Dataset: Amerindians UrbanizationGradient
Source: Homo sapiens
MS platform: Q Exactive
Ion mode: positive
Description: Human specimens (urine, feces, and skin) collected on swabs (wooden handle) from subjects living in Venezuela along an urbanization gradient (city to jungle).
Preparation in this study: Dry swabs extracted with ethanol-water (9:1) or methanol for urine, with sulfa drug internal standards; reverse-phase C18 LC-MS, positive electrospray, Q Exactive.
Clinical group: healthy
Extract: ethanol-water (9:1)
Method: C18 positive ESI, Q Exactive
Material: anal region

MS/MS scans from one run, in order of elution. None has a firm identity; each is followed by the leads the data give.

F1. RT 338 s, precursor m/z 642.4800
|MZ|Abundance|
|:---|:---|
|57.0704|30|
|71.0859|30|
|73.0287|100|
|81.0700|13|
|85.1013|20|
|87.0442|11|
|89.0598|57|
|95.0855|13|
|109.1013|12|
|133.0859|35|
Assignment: Ion C32H68NO11+, likely [M+NH4]+ of C32H64O11; structure open. This scan alone may not settle the call.
Possible structures for C32H64O11 [M+NH4]+ (probability): CCCCCCCCCCCCCOCCOCCOCCOCCOCCOCCOCCOCCOCCOC=O (in silico): 12% | CCCCCCCCCCCCCOCCOCCOCCOCCOCCOCCOCCOCCOCCC(=O)O: 4% | something else: 84%
Peaks: 109.1013 C8H13+ | 95.0855 C7H11+ | 89.0598 C4H9O2+ | 87.0442 C4H7O2+ | 85.1013 C6H13+ | 81.0700 C6H9+ | 73.0287 C3H5O2+ | 71.0859 C5H11+ | 57.0704 C4H9+

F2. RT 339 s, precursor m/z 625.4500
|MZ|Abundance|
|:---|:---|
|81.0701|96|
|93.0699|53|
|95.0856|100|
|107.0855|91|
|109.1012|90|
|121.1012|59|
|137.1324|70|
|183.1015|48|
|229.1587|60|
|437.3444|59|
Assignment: Best ion formula, uncertain: C32H65O11+. This ion alone may not settle the call.
Peaks: 229.1587 C16H21O+ | 183.1015 C10H15O3+ | 137.1324 C10H17+ | 109.1012 C8H13+ | 107.0855 C8H11+ | 95.0856 C7H11+ | 93.0699 C7H9+ | 81.0701 C6H9+

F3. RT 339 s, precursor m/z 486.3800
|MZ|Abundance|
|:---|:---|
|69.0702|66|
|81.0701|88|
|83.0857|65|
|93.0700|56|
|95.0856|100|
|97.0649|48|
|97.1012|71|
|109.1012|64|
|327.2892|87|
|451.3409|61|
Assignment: Best ion formula, uncertain: C27H52NO6+.
Peaks: 451.3409 C27H47O5+ (loss of H2O + NH3) | 327.2892 C20H39O3+ | 109.1012 C8H13+ | 97.1012 C7H13+ | 97.0649 C6H9O+ | 95.0856 C7H11+ | 93.0700 C7H9+ | 83.0857 C6H11+ | 81.0701 C6H9+ | 69.0702 C5H9+

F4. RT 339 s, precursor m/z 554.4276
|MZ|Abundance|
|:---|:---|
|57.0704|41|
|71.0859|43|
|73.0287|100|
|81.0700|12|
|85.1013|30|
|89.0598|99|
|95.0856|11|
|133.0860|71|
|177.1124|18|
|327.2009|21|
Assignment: Ion C28H60NO9+, likely [M+NH4]+ of C28H56O9; structure open. This scan alone may not settle the call.
Possible structures for C28H56O9 [M+NH4]+ (probability): CCCCCCCCCCCCCC(=O)OCCOCCOCCOCCOCCOCCOCCO: 21% | something else: 79%
Peaks: 327.2009 C14H31O8+ | 177.1124 C8H17O4+ | 95.0856 C7H11+ | 89.0598 C4H9O2+ | 85.1013 C6H13+ | 81.0700 C6H9+ | 73.0287 C3H5O2+ | 71.0859 C5H11+ | 57.0704 C4H9+

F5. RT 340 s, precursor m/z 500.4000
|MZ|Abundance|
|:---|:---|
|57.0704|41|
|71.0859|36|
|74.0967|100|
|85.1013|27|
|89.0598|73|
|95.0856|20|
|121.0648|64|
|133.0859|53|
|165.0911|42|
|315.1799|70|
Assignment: Fragments with one fitting formula: 95.0856 C7H11+, 89.0598 C4H9O2+, 85.1013 C6H13+, 74.0967 C4H12N+, 71.0859 C5H11+, 57.0704 C4H9+. Commonly read as 89.0598 (polyethylene glycol unit), though other structures fit. Formula: undetermined. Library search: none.

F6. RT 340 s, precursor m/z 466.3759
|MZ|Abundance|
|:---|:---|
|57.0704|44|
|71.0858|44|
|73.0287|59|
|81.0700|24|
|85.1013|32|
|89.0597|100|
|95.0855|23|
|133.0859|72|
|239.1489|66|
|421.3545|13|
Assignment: Best ion formula, uncertain: C24H52NO7+. This scan alone may not settle the call.
Possible structures for C24H48O7 [M+NH4]+ (probability): CCCCCCCCCCCCCC(=O)OCCOCCOCCOCCOCCO: 4% | CCCCCCCCCCCCCOCCOCCOCCOCCOCCOC=O (in silico): 4% | CCCCCCCCCCCCOCCOCCOCCOCCOCCOC(C)=O: 3% | something else: 89%
Peaks: 421.3545 C23H49O6+ (loss of CH3NO) | 239.1489 C10H23O6+ | 95.0855 C7H11+ | 85.1013 C6H13+ | 81.0700 C6H9+ | 73.0287 C3H5O2+ | 71.0858 C5H11+ | 57.0704 C4H9+

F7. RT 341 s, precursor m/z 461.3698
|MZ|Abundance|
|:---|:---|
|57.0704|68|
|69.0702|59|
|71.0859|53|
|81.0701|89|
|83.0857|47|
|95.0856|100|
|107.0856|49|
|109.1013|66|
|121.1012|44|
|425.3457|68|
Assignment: Fragments with one fitting formula: 109.1013 C8H13+, 107.0856 C8H11+, 95.0856 C7H11+, 83.0857 C6H11+, 81.0701 C6H9+, 71.0859 C5H11+, 69.0702 C5H9+, 57.0704 C4H9+. Formula: undetermined. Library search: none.

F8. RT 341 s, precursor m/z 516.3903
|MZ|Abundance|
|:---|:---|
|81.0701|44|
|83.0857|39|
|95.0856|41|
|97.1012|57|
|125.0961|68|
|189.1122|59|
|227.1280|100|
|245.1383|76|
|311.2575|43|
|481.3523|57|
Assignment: Best ion formula, uncertain: C28H54NO7+.
Peaks: 481.3523 C28H49O6+ (loss of H2O + NH3) | 311.2575 C19H35O3+ | 245.1383 C12H21O5+ | 227.1280 C12H19O4+ | 189.1122 C9H17O4+ | 97.1012 C7H13+ | 95.0856 C7H11+ | 83.0857 C6H11+ | 81.0701 C6H9+

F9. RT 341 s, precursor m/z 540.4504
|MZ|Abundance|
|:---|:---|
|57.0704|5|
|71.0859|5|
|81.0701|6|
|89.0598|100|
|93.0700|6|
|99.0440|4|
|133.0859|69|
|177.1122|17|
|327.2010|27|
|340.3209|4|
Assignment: Tentatively CCCCCCCCCCCCCCOCCOCCOCCOCCOCCOCCOCCO or a related isomer (C28H58O8, [M+NH4]+). Likely class: Organooxygen compounds.
Possible structures for C28H58O8 [M+NH4]+ (probability): CCCCCCCCCCCCCCOCCOCCOCCOCCOCCOCCOCCO: 57% | something else: 43%
Peaks: 327.2010 C14H31O8+ | 99.0440 C5H7O2+ | 93.0700 C7H9+ | 81.0701 C6H9+ | 71.0859 C5H11+ | 57.0704 C4H9+

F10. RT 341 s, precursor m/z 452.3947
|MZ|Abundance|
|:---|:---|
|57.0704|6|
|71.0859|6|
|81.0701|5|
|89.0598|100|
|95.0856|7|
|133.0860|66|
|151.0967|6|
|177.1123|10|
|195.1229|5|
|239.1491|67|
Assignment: Likely CCCCCCCCCCCCCCOCCOCCOCCOCCOCCO or a close isomer (C24H50O6, [M+NH4]+).
Possible structures for C24H50O6 [M+NH4]+ (probability): CCCCCCCCCCCCCCOCCOCCOCCOCCOCCO: 73% | something else: 27%
Peaks: 239.1491 C10H23O6+ | 195.1229 C8H19O5+ | 151.0967 C6H15O4+ | 95.0856 C7H11+ | 81.0701 C6H9+ | 71.0859 C5H11+ | 57.0704 C4H9+

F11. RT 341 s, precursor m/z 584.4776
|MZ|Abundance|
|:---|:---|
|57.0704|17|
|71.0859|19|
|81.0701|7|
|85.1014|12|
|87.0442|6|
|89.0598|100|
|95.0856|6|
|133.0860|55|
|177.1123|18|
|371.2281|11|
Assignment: Fragments with one fitting formula: 95.0856 C7H11+, 89.0598 C4H9O2+, 87.0442 C4H7O2+, 85.1014 C6H13+, 81.0701 C6H9+, 71.0859 C5H11+, 57.0704 C4H9+. Commonly read as 89.0598 (polyethylene glycol unit), though other structures fit. Formula: undetermined. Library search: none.

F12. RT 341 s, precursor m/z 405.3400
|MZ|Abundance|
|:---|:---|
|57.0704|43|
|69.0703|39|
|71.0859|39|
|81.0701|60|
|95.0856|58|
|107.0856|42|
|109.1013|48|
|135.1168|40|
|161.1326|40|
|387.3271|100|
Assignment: Fragments with one fitting formula: 161.1326 C12H17+, 135.1168 C10H15+, 109.1013 C8H13+, 107.0856 C8H11+, 95.0856 C7H11+, 81.0701 C6H9+, 71.0859 C5H11+, 69.0703 C5H9+, 57.0704 C4H9+. Candidate ion formulas, none certain: C23H49O3S+ (91% of fragment height). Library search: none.

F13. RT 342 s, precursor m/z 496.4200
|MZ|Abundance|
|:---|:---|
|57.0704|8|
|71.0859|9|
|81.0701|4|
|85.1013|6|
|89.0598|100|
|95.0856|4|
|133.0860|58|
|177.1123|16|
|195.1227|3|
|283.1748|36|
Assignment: Best ion formula, uncertain: C26H58NO7+.
Possible structures for C26H54O7 [M+NH4]+ (probability): 3,6,9,12,15,18-Hexaoxadotriacontan-1-ol, CCCCCCCCCCCCCCOCCOCCOCCOCCOCCOCCO: 41% | something else: 59%
Peaks: 283.1748 C12H27O7+ | 95.0856 C7H11+ | 85.1013 C6H13+ | 81.0701 C6H9+ | 71.0859 C5H11+ | 57.0704 C4H9+

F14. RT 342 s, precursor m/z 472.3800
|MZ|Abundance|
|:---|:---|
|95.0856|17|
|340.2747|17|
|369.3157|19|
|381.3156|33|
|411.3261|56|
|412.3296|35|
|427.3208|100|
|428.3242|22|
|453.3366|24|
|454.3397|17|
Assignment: Best ion formula, uncertain: C30H50NO3+.
Peaks: 427.3208 C28H43O3+ (loss of C2H7N) | 411.3261 C28H43O2+ (loss of C2H7NO) | 381.3156 C27H41O+ (loss of C3H9NO2) | 369.3157 C26H41O+ | 340.2747 C24H36O+• | 95.0856 C7H11+

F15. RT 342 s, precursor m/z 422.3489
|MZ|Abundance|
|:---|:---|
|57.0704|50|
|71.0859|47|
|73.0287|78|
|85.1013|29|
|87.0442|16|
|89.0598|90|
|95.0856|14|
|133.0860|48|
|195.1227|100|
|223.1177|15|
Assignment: Ion C22H48NO6+, likely [M+NH4]+ of C22H44O6; structure open. Likely class: Carboxylic acids and derivatives. This scan alone may not settle the call.
Possible structures for C22H44O6 [M+NH4]+ (probability): CCCCCCCCCCCCCOCCOCCOCCOCCOC=O (in silico): 16% | something else: 84%
Peaks: 223.1177 C9H19O6+ | 195.1227 C8H19O5+ | 95.0856 C7H11+ | 87.0442 C4H7O2+ | 85.1013 C6H13+ | 73.0287 C3H5O2+ | 71.0859 C5H11+ | 57.0704 C4H9+

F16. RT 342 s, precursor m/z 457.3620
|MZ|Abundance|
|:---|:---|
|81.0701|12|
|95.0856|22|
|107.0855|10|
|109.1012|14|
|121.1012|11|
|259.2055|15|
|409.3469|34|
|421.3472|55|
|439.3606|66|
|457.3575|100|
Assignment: Fragments with one fitting formula: 109.1012 C8H13+, 107.0855 C8H11+, 95.0856 C7H11+, 81.0701 C6H9+. Formula: undetermined. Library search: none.

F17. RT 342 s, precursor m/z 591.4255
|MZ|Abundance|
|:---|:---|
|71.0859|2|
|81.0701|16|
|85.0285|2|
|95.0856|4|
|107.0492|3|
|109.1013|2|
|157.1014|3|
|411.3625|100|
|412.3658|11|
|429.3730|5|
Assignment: Tentatively CCC(CCC(C)C1CCC2C3C(=O)C=C4CC(OC5OC(CO)C(O)C(O)C5O)CCC4(C)C3CCC12C)C(C)C or a related isomer (C35H58O7, [M+H]+).
Possible structures for C35H58O7 [M+H]+ (probability): CCC(CCC(C)C1CCC2C3C(=O)C=C4CC(OC5OC(CO)C(O)C(O)C5O)CCC4(C)C3CCC12C)C(C)C: 67% | something else: 33%
Peaks: 429.3730 C29H49O2+ | 411.3625 C29H47O+ | 81.0701 C6H9+

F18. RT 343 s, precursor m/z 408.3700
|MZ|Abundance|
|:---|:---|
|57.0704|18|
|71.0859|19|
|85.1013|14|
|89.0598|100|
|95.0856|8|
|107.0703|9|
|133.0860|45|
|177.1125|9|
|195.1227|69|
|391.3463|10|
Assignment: Tentatively 2-[2-[2-(2-tetradecoxyethoxy)ethoxy]ethoxy]ethanol, CCCCCCCCCCCCCCOCCOCCOCCOCCO or a related isomer (C22H46O5, [M+NH4]+). Likely class: Organooxygen compounds.
Possible structures for C22H46O5 [M+NH4]+ (probability): 2-[2-[2-(2-tetradecoxyethoxy)ethoxy]ethoxy]ethanol, CCCCCCCCCCCCCCOCCOCCOCCOCCO: 60% | something else: 40%
Peaks: 195.1227 C8H19O5+ | 107.0703 C4H11O3+ | 95.0856 C7H11+ | 85.1013 C6H13+ | 71.0859 C5H11+ | 57.0704 C4H9+

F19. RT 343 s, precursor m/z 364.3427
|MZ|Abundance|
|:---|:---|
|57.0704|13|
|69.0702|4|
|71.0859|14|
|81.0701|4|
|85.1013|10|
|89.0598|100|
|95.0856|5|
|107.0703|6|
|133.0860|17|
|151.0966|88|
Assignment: Tentatively 2-[2-(2-tetradecoxyethoxy)ethoxy]ethanol, CCCCCCCCCCCCCCOCCOCCOCCO or a related isomer (C20H42O4, [M+NH4]+).
Possible structures for C20H42O4 [M+NH4]+ (probability): 2-[2-(2-tetradecoxyethoxy)ethoxy]ethanol, CCCCCCCCCCCCCCOCCOCCOCCO: 59% | something else: 41%
Peaks: 151.0966 C6H15O4+ | 107.0703 C4H11O3+ | 95.0856 C7H11+ | 85.1013 C6H13+ | 81.0701 C6H9+ | 71.0859 C5H11+ | 57.0704 C4H9+

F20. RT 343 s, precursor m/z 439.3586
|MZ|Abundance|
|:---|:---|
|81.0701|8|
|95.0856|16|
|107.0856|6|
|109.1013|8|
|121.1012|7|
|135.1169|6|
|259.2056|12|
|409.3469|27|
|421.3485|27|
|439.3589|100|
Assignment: Best ion formula, uncertain: C30H47O2+. This scan alone may not settle the call.
Peaks: 439.3589 C30H47O2+ (precursor) | 421.3485 C30H45O+ (loss of H2O) | 409.3469 C29H45O+ (loss of CH2O) | 259.2056 C18H27O+ | 135.1169 C10H15+ | 109.1013 C8H13+ | 107.0856 C8H11+ | 95.0856 C7H11+ | 81.0701 C6H9+

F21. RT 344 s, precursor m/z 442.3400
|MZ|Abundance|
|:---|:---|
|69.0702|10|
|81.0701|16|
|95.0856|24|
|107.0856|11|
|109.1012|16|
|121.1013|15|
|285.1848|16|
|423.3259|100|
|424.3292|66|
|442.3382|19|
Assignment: Best ion formula, uncertain: C29H45O3+. What was isolated is the M+1 isotope of that ion.

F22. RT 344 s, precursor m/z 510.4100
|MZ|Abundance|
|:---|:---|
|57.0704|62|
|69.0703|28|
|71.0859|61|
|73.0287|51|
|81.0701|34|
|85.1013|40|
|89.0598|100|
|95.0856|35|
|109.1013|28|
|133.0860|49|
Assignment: Fragments with one fitting formula: 109.1013 C8H13+, 95.0856 C7H11+, 89.0598 C4H9O2+, 85.1013 C6H13+, 81.0701 C6H9+, 73.0287 C3H5O2+, 71.0859 C5H11+, 69.0703 C5H9+, 57.0704 C4H9+. Commonly read as 89.0598 (polyethylene glycol unit), though other structures fit. Formula: undetermined. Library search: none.

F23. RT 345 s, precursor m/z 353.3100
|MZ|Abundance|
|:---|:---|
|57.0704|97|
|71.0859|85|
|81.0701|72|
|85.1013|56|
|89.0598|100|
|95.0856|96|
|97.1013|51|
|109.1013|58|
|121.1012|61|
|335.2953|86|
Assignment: Fragments with one fitting formula: 109.1013 C8H13+, 97.1013 C7H13+, 95.0856 C7H11+, 89.0598 C4H9O2+, 85.1013 C6H13+, 81.0701 C6H9+, 71.0859 C5H11+, 57.0704 C4H9+. Commonly read as 89.0598 (polyethylene glycol unit), though other structures fit. Formula: undetermined. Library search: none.

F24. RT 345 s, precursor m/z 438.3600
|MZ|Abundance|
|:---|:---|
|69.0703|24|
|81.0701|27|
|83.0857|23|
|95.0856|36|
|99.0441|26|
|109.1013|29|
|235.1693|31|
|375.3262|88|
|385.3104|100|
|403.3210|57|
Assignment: Ion C26H48NO4+, likely [M+NH4]+ of C26H44O4; structure open. This scan alone may not settle the call.
Peaks: 403.3210 C26H43O3+ (loss of H2O + NH3) | 385.3104 C26H41O2+ (loss of 2 H2O + NH3) | 375.3262 C25H43O2+ (loss of CH5NO2) | 235.1693 C15H23O2+ | 109.1013 C8H13+ | 99.0441 C5H7O2+ | 95.0856 C7H11+ | 83.0857 C6H11+ | 81.0701 C6H9+ | 69.0703 C5H9+

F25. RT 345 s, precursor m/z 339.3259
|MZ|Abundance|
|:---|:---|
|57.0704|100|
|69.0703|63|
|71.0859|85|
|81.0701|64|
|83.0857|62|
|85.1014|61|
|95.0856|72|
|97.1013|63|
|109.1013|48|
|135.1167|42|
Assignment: Tentatively 8-hydroxydocosanoic acid, CCCCCCCCCCCCCCC(O)CCCCCCC(=O)O or a related isomer (C22H44O3, [M+H-H2O]+).
Peaks: 135.1167 C10H15+ | 109.1013 C8H13+ | 97.1013 C7H13+ | 95.0856 C7H11+ | 85.1014 C6H13+ | 83.0857 C6H11+ | 81.0701 C6H9+ | 71.0859 C5H11+ | 69.0703 C5H9+ | 57.0704 C4H9+

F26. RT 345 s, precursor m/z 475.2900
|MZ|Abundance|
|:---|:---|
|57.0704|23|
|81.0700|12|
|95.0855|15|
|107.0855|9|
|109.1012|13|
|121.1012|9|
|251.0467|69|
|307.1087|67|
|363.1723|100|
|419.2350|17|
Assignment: Fragments with one fitting formula: 109.1012 C8H13+, 107.0855 C8H11+, 95.0855 C7H11+, 81.0700 C6H9+, 57.0704 C4H9+. Formula: undetermined. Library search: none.

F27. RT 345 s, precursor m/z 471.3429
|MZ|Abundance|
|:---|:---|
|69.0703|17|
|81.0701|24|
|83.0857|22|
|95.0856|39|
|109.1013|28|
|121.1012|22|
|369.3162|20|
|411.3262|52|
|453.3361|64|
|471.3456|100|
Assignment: Fragments with one fitting formula: 109.1013 C8H13+, 95.0856 C7H11+, 83.0857 C6H11+, 81.0701 C6H9+, 69.0703 C5H9+. Candidate ion formulas, none certain: C28H48NaO4+ (96% of fragment height). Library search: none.

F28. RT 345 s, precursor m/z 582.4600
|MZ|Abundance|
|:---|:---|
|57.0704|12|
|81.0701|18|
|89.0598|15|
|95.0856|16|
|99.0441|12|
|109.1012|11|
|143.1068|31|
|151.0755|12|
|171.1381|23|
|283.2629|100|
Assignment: Tentatively CCCCCCCCCCCCCCCC(=O)OCCOCCOCCOCCOCCOCCOCCO or a related isomer (C30H60O9, [M+NH4]+). This scan alone may not settle the call.
Possible structures for C30H60O9 [M+NH4]+ (probability): CCCCCCCCCCCCCCCC(=O)OCCOCCOCCOCCOCCOCCOCCO: 61% | something else: 39%
Peaks: 283.2629 C18H35O2+ | 171.1381 C10H19O2+ | 151.0755 C9H11O2+ | 143.1068 C8H15O2+ | 109.1012 C8H13+ | 99.0441 C5H7O2+ | 95.0856 C7H11+ | 89.0598 C4H9O2+ | 81.0701 C6H9+ | 57.0704 C4H9+

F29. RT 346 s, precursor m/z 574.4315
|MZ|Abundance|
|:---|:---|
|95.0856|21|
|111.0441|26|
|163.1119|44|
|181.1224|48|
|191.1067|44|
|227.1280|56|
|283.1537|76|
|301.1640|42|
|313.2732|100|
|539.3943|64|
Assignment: Best ion formula, uncertain: C31H60NO8+.
Peaks: 539.3943 C31H55O7+ (loss of H2O + NH3) | 313.2732 C19H37O3+ | 301.1640 C15H25O6+ | 283.1537 C15H23O5+ | 227.1280 C12H19O4+ | 191.1067 C12H15O2+ | 181.1224 C11H17O2+ | 163.1119 C11H15O+ | 111.0441 C6H7O2+ | 95.0856 C7H11+

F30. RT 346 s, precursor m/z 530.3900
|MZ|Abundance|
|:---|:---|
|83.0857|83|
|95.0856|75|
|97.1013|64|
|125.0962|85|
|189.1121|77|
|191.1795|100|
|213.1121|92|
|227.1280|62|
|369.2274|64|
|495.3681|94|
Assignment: Fragments with one fitting formula: 97.1013 C7H13+, 95.0856 C7H11+, 83.0857 C6H11+. Formula: undetermined. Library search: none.

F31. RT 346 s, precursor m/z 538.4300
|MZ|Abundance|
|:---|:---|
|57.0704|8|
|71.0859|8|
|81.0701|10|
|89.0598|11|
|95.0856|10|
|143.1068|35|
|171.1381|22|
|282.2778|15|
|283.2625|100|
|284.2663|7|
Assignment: Ion C28H60NO8+, likely [M+NH4]+ of C28H56O8; structure open. This scan alone may not settle the call.
Peaks: 283.2625 C18H35O2+ | 282.2778 C18H36NO+ | 171.1381 C10H19O2+ | 143.1068 C8H15O2+ | 95.0856 C7H11+ | 81.0701 C6H9+ | 71.0859 C5H11+ | 57.0704 C4H9+

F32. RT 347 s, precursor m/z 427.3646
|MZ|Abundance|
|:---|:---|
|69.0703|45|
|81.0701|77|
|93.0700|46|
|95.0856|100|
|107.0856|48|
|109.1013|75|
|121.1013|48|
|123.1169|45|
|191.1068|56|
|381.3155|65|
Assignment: Candidate ion formulas, none certain: C23H47N4O3+ (90% of fragment height). Top candidate: [M+H]+ of C23H46N4O3. Assuming C23H47N4O3+: fragments: 191.1068 C12H15O2+, 123.1169 C9H15+, 109.1013 C8H13+, 107.0856 C8H11+, 95.0856 C7H11+, 93.0700 C7H9+, 81.0701 C6H9+, 69.0703 C5H9+. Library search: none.

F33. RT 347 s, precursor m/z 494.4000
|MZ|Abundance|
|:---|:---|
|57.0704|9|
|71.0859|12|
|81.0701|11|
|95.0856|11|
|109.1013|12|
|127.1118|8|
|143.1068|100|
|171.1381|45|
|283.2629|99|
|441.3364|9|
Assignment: Candidate ion formulas, none certain: C33H52NO2+ (89% of fragment height). Assuming C33H52NO2+: fragment formulas: 283.2629 C18H35O2+, 171.1381 C10H19O2+, 143.1068 C8H15O2+, 127.1118 C8H15O+, 109.1013 C8H13+, 95.0856 C7H11+, 81.0701 C6H9+, 71.0859 C5H11+, 57.0704 C4H9+. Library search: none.

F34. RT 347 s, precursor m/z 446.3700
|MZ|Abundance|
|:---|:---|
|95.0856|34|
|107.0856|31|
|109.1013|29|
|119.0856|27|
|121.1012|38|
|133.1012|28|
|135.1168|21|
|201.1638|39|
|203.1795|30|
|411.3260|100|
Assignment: Best ion formula, uncertain: C29H49O3+. What was isolated is the M+1 isotope of that ion.
